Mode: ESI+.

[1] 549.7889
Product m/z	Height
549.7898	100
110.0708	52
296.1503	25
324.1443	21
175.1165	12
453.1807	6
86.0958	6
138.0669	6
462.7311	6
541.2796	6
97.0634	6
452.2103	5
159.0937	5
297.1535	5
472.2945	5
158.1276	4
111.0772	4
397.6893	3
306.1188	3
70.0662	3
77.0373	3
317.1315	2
Small ions: 110.0708 C5H8N3+, 86.0958 C5H12N+. Formula: undetermined. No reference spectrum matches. Eluted at 765 s.

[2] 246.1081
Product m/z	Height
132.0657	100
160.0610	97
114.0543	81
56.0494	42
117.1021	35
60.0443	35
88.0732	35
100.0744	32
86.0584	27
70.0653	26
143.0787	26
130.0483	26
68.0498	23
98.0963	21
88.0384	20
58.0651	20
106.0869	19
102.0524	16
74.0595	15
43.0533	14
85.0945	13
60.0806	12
Ion formula probably C9H16N3O5+. Class: Carboxylic acids and derivatives. Eluted at 792 s.
Chance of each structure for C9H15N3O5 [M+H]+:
  Asparaginyl-Hydroxyproline, NC(=O)CC(N)C(=O)N1CC(O)CC1C(=O)O, p=0.15
  something else, p=0.85
Peak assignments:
  m/z 160.0610 C6H10NO4+ (loss of C3H6N2O)
  m/z 132.0657 C5H10NO3+
  m/z 117.1021 C5H13N2O+
  m/z 114.0543 C5H8NO2+
  m/z 106.0869 C4H12NO2+
  m/z 98.0963 C6H12N+
  m/z 88.0384 C3H6NO2+
  m/z 74.0595 C3H8NO+
  m/z 70.0653 C4H8N+
  m/z 68.0498 C4H6N+
  m/z 60.0806 C3H10N+
  m/z 60.0443 C2H6NO+
  m/z 58.0651 C3H8N+
  m/z 56.0494 C3H6N+
  m/z 43.0533 C3H7+

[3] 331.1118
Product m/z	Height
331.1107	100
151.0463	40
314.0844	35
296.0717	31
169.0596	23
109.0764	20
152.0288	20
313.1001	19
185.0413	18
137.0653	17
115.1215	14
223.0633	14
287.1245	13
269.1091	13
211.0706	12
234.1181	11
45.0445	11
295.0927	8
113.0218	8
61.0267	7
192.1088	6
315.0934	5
Ion formula probably C11H20N2NaO8+. This ion alone may not settle the call. Eluted at 774 s.

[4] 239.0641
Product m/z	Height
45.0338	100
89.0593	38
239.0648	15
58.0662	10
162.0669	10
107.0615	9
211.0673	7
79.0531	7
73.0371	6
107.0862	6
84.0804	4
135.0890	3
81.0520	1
C8H12N2NaO5+; most likely C8H12N2O5 as [M+Na]+. No structure assigned. Class: Carboxylic acids and derivatives. This ion alone may not settle the call. Eluted at 767 s.
Peak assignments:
  m/z 239.0648 C8H12N2NaO5+ precursor
  m/z 107.0862 C8H11+
  m/z 89.0593 C4H9O2+
  m/z 84.0804 C5H10N+
  m/z 45.0338 C2H5O+

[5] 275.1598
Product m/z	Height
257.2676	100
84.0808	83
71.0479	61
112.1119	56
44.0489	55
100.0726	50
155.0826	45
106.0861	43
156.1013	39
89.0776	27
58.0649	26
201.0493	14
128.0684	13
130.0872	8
Small ions: 112.1119 C7H14N+, 106.0861 C4H12NO2+, 84.0808 C5H10N+, 58.0649 C3H8N+, 44.0489 C2H6N+. Formula: undetermined. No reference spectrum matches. Eluted at 803 s.

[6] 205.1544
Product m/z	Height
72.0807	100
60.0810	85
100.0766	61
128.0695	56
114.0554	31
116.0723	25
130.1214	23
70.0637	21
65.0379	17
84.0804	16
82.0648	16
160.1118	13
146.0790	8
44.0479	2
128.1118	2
Ion formula probably C9H21N2O3+. The call may need more than this one scan. Eluted at 799 s.
Chance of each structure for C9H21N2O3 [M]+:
  3-Hydroxy-N6,N6,N6-trimethyl-lysine, C[N+](C)(C)CCCC(O)C(N)C(=O)O, p=0.30
  something else, p=0.70
Peak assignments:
  m/z 100.0766 C5H10NO+
  m/z 84.0804 C5H10N+
  m/z 82.0648 C5H8N+
  m/z 72.0807 C4H10N+
  m/z 65.0379 C5H5+
  m/z 60.0810 C3H10N+

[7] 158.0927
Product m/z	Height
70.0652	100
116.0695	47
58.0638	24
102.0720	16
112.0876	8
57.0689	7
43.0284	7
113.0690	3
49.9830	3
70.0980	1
C6H12N3O2+; most likely C6H11N3O2 as [M+H]+. No structure assigned. Class: Carboxylic acids and derivatives. A better scan would help confirm this. Eluted at 807 s.
Chance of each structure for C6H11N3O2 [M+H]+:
  2-amino-5-(cyanoamino)pentanoic acid, N#CNCCCC(N)C(=O)O, p=0.24
  NC1=NCCCC(C(=O)O)N1, p=0.19
  2-amino-2-(propyliminomethylimino)acetic acid, CCCN=CN=C(N)C(=O)O, p=0.04
  something else, p=0.53
Peak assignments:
  m/z 112.0876 C5H10N3+ (loss of CH2O2)
  m/z 70.0652 C4H8N+ (loss of C2H4N2O2)
  m/z 57.0689 C4H9+

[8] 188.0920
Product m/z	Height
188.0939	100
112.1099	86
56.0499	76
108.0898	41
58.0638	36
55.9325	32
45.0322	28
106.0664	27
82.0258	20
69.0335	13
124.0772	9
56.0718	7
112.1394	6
Mass differences fit CH2O2 + H2O to 124.0772, C5H8O4 to 56.0499. Small ions: 69.0335 C4H5O+, 56.0499 C3H6N+. Formula: undetermined. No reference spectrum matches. Eluted at 758 s.

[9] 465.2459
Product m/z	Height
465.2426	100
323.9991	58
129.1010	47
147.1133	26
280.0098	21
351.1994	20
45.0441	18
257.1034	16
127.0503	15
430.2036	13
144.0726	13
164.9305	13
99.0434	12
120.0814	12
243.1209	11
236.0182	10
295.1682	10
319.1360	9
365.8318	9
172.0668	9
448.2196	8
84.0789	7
Mass differences fit NH3 to 448.2196. Small ions: 147.1133 C6H15N2O2+, 127.0503 C5H7N2O2+, 120.0814 C8H10N+. Formula: undetermined. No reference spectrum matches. Eluted at 788 s.

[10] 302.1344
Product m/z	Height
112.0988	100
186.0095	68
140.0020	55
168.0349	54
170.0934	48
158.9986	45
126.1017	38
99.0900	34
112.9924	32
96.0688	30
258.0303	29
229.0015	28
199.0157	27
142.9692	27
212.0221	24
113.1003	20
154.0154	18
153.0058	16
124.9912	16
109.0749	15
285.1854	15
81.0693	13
Mass differences fit C5H8O4 to 170.0934, C6H8O6 to 126.1017. Small ions: 81.0693 C6H9+. Formula: undetermined. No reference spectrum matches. Eluted at 816 s.

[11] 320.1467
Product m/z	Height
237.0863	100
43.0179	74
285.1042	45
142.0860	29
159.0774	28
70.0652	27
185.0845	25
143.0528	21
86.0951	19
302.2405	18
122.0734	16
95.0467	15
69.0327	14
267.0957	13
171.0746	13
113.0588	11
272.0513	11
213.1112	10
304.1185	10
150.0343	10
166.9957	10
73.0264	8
Small ions: 142.0860 C7H12NO2+, 70.0652 C4H8N+, 43.0179 C2H3O+. Formula: undetermined. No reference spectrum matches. Eluted at 799 s.

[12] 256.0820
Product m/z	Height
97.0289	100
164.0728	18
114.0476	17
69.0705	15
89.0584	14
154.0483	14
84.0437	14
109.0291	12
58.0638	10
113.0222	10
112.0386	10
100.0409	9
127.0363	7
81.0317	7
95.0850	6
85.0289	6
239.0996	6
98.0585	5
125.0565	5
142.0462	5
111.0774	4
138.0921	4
Small ions: 97.0289 C5H5O2+, 95.0850 C7H11+, 85.0289 C4H5O2+. Formula candidates: C11H14NO6+ 0.23. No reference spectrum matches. Eluted at 773 s.

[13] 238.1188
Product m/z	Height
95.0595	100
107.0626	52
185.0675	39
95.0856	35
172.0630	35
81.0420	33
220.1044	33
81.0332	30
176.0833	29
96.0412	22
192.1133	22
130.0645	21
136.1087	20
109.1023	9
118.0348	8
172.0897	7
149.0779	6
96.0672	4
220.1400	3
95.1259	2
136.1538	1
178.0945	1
Ion formula probably C11H16N3O3+. Eluted at 811 s.
Peak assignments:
  m/z 192.1133 C10H14N3O+ (loss of CH2O2)
  m/z 172.0630 C10H8N2O+•
  m/z 130.0645 C9H8N+
  m/z 95.0856 C7H11+
  m/z 95.0595 C5H7N2+
  m/z 81.0332 C5H5O+

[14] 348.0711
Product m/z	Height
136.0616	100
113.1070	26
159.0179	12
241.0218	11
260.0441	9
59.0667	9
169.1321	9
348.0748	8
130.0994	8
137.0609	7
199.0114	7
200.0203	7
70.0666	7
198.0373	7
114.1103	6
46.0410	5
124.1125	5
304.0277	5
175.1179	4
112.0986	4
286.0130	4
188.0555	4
Ion formula probably C10H15N5O7P+. Eluted at 775 s.
Chance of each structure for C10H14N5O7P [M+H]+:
  adenosine 5'-monophosphate, Nc1ncnc2c1ncn2C1OC(COP(=O)(O)O)C(O)C1O, p=0.26
  something else, p=0.74
Peak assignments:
  m/z 241.0218 C5H10N2O7P+
  m/z 199.0114 C3H8N2O6P+
  m/z 136.0616 C5H6N5+
  m/z 124.1125 C8H14N+
  m/z 113.1070 C6H13N2+

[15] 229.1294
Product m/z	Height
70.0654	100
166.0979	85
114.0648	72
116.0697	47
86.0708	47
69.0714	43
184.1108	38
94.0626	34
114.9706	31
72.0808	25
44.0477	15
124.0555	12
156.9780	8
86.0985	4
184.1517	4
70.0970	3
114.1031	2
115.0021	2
[M+H]+ of C9H16N4O3; best candidate, uncertain: CC1NC(=NCCCC(N)C(=O)O)N=C1O. The call may need more than this one scan. Eluted at 753 s.
Chance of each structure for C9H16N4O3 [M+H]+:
  CC1NC(=NCCCC(N)C(=O)O)N=C1O, p=0.62
  something else, p=0.38
Peak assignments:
  m/z 166.0979 C8H12N3O+ (loss of CH5NO2)
  m/z 116.0697 C5H10NO2+
  m/z 86.0708 C3H8N3+
  m/z 72.0808 C4H10N+
  m/z 70.0654 C4H8N+

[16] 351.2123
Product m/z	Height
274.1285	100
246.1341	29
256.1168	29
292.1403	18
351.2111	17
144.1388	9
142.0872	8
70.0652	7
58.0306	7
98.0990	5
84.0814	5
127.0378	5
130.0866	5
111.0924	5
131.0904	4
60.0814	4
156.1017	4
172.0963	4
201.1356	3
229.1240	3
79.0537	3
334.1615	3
Small ions: 144.1388 C8H18NO+, 130.0866 C6H12NO2+, 70.0652 C4H8N+. Formula candidates: C15H31N2O7+ 0.14. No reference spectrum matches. Eluted at 812 s.

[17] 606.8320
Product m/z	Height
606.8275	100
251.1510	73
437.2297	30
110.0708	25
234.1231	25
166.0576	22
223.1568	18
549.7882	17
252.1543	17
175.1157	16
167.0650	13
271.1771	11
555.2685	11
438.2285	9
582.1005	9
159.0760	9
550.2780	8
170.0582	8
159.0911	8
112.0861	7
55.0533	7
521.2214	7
Small ions: 159.0911 C10H11N2+, 159.0760 C6H11N2O3+, 110.0708 C5H8N3+. Formula: undetermined. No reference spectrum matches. Eluted at 770 s.

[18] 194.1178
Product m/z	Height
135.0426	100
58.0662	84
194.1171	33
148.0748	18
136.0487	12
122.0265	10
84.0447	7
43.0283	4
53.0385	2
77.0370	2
Ion formula probably C11H16NO2+. The call may need more than this one scan. Eluted at 767 s.

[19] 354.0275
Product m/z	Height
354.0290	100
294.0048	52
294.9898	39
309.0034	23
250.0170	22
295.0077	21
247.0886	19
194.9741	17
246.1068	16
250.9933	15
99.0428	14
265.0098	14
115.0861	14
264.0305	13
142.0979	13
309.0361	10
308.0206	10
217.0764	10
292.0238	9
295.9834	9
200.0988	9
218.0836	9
Small ions: 115.0861 C5H11N2O+. Formula: undetermined. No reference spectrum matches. Eluted at 806 s.

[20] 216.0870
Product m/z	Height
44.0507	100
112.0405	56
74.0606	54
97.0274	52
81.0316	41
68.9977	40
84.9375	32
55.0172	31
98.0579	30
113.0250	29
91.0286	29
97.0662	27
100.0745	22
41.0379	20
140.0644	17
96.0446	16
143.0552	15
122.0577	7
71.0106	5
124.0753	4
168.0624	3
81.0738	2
Ion formula probably C9H14NO5+. This ion alone may not settle the call. Eluted at 755 s.

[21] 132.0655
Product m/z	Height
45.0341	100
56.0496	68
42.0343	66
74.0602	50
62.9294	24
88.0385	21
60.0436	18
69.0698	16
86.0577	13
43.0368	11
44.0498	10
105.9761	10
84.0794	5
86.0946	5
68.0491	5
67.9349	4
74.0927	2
C5H10NO3+; most likely C5H9NO3 as [M+H]+. No structure assigned. Eluted at 791 s.
Chance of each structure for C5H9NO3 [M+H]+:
  3-(2-hydroxyethyl)-1,3-oxazolidin-5-one, O=C1CN(CCO)CO1, p=0.06
  2-(1,3-oxazolidin-3-yl)acetic acid, O=C(O)CN1CCOC1, p=0.06
  something else, p=0.88
Peak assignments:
  m/z 88.0385 C3H6NO2+ (loss of C2H4O)
  m/z 74.0602 C3H8NO+ (loss of C2H2O2)
  m/z 68.0491 C4H6N+ (loss of CH2O2 + H2O)
  m/z 60.0436 C2H6NO+ (loss of C3H4O2)
  m/z 56.0496 C3H6N+ (loss of C2H4O3)
  m/z 45.0341 C2H5O+ (loss of C3H5NO2)
  m/z 44.0498 C2H6N+ (loss of C3H4O3)
  m/z 42.0343 C2H4N+ (loss of C3H6O3)

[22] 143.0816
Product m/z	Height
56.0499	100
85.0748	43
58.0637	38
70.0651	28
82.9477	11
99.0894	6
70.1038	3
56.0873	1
Ion formula probably C6H11N2O2+. May be an in-source fragment. Eluted at 771 s.
Peak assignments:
  m/z 70.0651 C4H8N+ (loss of C2H3NO2)
  m/z 56.0499 C3H6N+ (loss of C3H5NO2)

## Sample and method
Species: Homo sapiens
Mass spectrometer: 6545 Q-TOF LC/MS
Run details: dose: 2 uL injection
Project: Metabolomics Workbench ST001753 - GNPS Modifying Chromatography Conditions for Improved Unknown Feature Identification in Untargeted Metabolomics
Tags: GNPS
MassIVE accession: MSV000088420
